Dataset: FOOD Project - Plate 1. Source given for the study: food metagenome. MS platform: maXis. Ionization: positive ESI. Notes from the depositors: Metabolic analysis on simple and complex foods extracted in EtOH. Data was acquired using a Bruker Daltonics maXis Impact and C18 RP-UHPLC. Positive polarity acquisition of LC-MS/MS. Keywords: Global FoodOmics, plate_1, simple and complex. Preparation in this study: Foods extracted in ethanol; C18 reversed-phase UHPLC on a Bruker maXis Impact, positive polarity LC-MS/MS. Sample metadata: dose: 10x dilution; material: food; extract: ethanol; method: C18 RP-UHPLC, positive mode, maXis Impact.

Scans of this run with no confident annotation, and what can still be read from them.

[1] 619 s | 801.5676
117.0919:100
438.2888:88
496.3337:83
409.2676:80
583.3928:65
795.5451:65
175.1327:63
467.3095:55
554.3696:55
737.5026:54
Fragments with one fitting formula: 117.0919 C6H13O2+. No formula scored well. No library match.

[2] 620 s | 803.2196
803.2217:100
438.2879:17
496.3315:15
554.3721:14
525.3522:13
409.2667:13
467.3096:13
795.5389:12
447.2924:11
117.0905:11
No formula scored well. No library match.

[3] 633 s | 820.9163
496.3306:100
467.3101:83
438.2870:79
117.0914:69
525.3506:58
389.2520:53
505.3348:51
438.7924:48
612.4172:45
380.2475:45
No formula scored well. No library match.

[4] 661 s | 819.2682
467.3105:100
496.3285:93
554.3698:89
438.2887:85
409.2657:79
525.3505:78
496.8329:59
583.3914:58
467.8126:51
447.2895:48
No formula scored well. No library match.

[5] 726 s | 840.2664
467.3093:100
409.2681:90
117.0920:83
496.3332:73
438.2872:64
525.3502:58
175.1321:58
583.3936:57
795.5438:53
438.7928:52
Fragments with one fitting formula: 117.0920 C6H13O2+. No formula scored well. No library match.

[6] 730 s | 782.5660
184.0740:100
146.9822:73 [C2H5NaO4P+]
782.5677:68 [C42H82NNaO8P+ (precursor)]
723.4925:42 [C39H73NaO8P+ (loss of C3H9N)]
599.5012:38
577.5179:23
724.4988:19
600.5035:15
780.5519:11
578.5229:9
Ion formula probably C42H82NNaO8P+. Estimated probability 0.64.
